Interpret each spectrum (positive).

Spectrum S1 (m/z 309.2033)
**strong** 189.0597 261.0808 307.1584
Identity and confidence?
Tentative composition C16H30NaO4+. Some main peaks are unassigned, so the spectrum may be mixed. tR 5.4 min.

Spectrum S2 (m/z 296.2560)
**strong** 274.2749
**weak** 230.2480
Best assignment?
Tentative composition C16H35NNaO2+. Some main peaks are unassigned, so the spectrum may be mixed. tR 5.8 min.

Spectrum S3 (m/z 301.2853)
**strong** 256.2643 [C16H34NO+]
**medium** 240.2329 [C15H30NO+]
**weak** 212.2385 [C14H30N+]
Which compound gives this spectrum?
Ion C17H37N2O2+, likely [M+H]+ of C17H36N2O2; structure open. Likely class: Carboxylic acids and derivatives. tR 5.8 min.

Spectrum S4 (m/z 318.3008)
**strong** 256.2643 [C16H34NO+]
**medium** 240.2329 [C15H30NO+] 318.3021 [C18H40NO3+ precursor]
**weak** 212.2385 [C14H30N+]
What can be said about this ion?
Ion C18H40NO3+, likely [M+H]+ of C18H39NO3; structure open. Likely class: Organonitrogen compounds. tR 5.8 min.

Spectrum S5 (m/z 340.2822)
**strong** 256.2643 [C16H34NO+]
**medium** 240.2329 [C15H30NO+] 318.3021
**weak** 212.2385 [C14H30N+]
Annotation?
Ion C18H39NNaO3+, likely [M+Na]+ of C18H39NO3; structure open. Likely class: Organonitrogen compounds. This ion alone may not settle the call. tR 5.8 min.

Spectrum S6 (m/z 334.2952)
**strong** 242.2485 [C15H32NO+] 318.3021
Best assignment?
Composition C18H40NO4+; not identified further. This scan alone may not settle the call. tR 5.9 min.

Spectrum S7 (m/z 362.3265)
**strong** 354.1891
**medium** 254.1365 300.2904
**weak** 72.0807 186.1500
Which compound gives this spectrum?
Composition C20H44NO4+; not identified further. This scan alone may not settle the call. Some main peaks are unassigned, so the spectrum may be mixed. tR 5.9 min.

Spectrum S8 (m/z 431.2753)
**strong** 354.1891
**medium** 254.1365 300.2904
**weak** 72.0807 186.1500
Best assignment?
Small ions: 72.0807 C4H10N+. Ranked ion formulas (unconfirmed): C21H39N2O7+, score 0.31. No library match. tR 5.9 min.

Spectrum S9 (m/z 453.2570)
**strong** 354.1891
**medium** 254.1365 [C11H21NNaO4+] 300.2904 [C18H38NO2+] 453.2578 [C21H38N2NaO7+ precursor]
**weak** 72.0807 [C4H10N+] 186.1500
Best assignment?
Tentative composition C21H38N2NaO7+. tR 5.9 min.

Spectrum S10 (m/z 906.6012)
**strong** 467.2737
**medium** 399.2857 [C21H39N2O5+] 445.2910 489.2556
**weak** 214.1442 [C11H20NO3+] 314.1968 427.2818 [C22H39N2O6+]
Identity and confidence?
Ion C44H84N5O14+, likely [2M+NH4]+ of C22H40N2O7; structure open. Likely class: Peptidomimetics. This ion alone may not settle the call. tR 6.5 min.

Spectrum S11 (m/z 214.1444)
**strong** 186.1497 [C10H20NO2+] 214.1442 [C11H20NO3+ precursor]
**medium** 72.0806 [C4H10N+]
Which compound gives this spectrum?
Tentative composition C11H20NO3+. This scan alone may not settle the call. tR 6.5 min.

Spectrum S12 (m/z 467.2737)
**strong** 467.2737 [C22H40N2NaO7+ precursor]
**weak** 186.1497 [C10H20NO2+] 214.1442 [C11H20NO3+] 314.1968 [C16H28NO5+] 354.1897 399.2857 [C21H39N2O5+] 427.2818 [C22H39N2O6+] 445.2910
Best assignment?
Ion C22H40N2NaO7+, likely [M+Na]+ of C22H40N2O7; structure open. Likely class: Peptidomimetics. This scan alone may not settle the call. tR 6.5 min.

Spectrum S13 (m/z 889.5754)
**strong** 467.2737
**medium** 489.2556
**weak** 399.2857 [C21H39N2O5+]
Identity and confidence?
Ion C44H81N4O14+, likely [2M+H]+ of C22H40N2O7; structure open. Likely class: Peptidomimetics. This ion alone may not settle the call. tR 6.5 min.

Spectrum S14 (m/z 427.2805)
**strong** 186.1497 [C10H20NO2+] 214.1442 [C11H20NO3+] 314.1968 [C16H28NO5+] 354.1897 [C18H28NO6+]
**medium** 254.1370
**weak** 72.0806 [C4H10N+] 232.1549 [C11H22NO4+]
Identity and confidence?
Tentative composition C22H39N2O6+. Likely class: Peptidomimetics. tR 6.5 min.

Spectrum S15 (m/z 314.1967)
**strong** 186.1497 [C10H20NO2+] 214.1442 [C11H20NO3+] 314.1968 [C16H28NO5+ precursor]
**medium** 232.1549 [C11H22NO4+] 254.1370
**weak** 72.0806 [C4H10N+]
Annotation?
Tentative composition C16H28NO5+. tR 6.5 min.
Structure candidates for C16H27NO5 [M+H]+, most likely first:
- CC(C)CC1OC(=O)C(C(C)C)OC(=O)C(C(C)C)NC1=O (in silico), p=0.12
- none of these, p=0.88

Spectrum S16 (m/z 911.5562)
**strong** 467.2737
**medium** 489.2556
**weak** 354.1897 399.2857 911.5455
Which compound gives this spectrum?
Ion C44H80N4NaO14+, likely [2M+Na]+ of C22H40N2O7; structure open. Likely class: Peptidomimetics. This ion alone may not settle the call. tR 6.6 min.

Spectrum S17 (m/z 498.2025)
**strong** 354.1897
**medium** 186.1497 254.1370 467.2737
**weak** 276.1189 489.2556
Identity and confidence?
Ranked ion formulas (unconfirmed): C20H38NO9P2+, score 0.17. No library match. tR 6.6 min.

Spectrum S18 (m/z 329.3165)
**strong** 268.2643 [C17H34NO+] 284.2953 [C18H38NO+] 302.3060 [C18H40NO2+]
Which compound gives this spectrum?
Composition C19H41N2O2+; not identified further. tR 6.6 min.
Structure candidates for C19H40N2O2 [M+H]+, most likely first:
- N,N-dimethyl-3-(tetradecanoylamino)propan-1-amine oxide, CCCCCCCCCCCCCC(=O)NCCC[N+](C)(C)[O-], p=0.20
- none of these, p=0.80

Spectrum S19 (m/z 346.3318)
**strong** 268.2643 [C17H34NO+] 284.2953 [C18H38NO+]
**weak** 346.3313 [C20H44NO3+ precursor]
What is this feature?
Composition C20H44NO3+; not identified further. tR 6.7 min.

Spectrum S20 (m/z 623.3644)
**strong** 299.2589 [C18H35O3+]
**medium** 455.1088
**weak** 261.0298 429.1183
What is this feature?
Tentative composition C30H55O13+. tR 6.7 min.
Structure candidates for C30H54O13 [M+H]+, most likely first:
- 17-hydroxyoctadec-9-enoic acid 17-O-sophoroside, CC(CCCCCCC=CCCCCCCCC(=O)O)OC1OC(CO)C(O)C(O)C1OC1OC(CO)C(O)C(O)C1O, p=0.20
- 18-hydroxyoctadec-9-enoic acid 18-O-sophoroside, O=C(O)CCCCCCCC=CCCCCCCCCOC1OC(CO)C(O)C(O)C1OC1OC(CO)C(O)C(O)C1O, p=0.08
- none of these, p=0.72

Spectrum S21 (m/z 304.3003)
**strong** 91.0541 [C7H7+] 212.2378 [C14H30N+]
**medium** 304.3007 [C21H38N+ precursor]
What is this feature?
Benzododecinium, CCCCCCCCCCCC[N+](C)(C)Cc1ccccc1 or a close isomer (C21H38N, [M]+). Likely class: Benzene and substituted derivatives. tR 7.1 min.
Structure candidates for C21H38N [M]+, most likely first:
- Benzododecinium, CCCCCCCCCCCC[N+](C)(C)Cc1ccccc1, p=0.97
- none of these, p=0.03

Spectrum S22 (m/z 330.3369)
**strong** 296.2953 [C19H38NO+]
**medium** 312.3267 [C20H42NO+] 330.3374 [C20H44NO2+ precursor]
Best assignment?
Composition C20H44NO2+; not identified further. tR 7.4 min.

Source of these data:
Organism or sample type: Bacillus
Mass spectrometer: Waters Vion IMS QTof
Preparation in this study: Broth supernatant extracted with ethyl acetate, dried, resuspended in 1:1 acetonitrile:water with 1% formic acid, diluted in methanol, filtered. UPLC BEH C18 reversed phase, low pH, Vion IMS QTof.
Study design: Fermentation broths of 20 Bacillus strains were tested for antibacterial activity against a highly lethal Vibrio strain. Strains fall into two phylogenetic groups (B1 and B2), with B2 showing stronger inhibition. Metabolomics with PCA and OPLS-DA was used to find biomarkers of the active group.
Strain: Bacillus phylogenetic group B1
Extract: ethyl acetate
Material: fermentation broth supernatant
Project: Metabolomics and Molecular Networking-Guided Screening of Bacillus-Derived Bioactive Compounds Against a Highly Lethal Vibrio Species
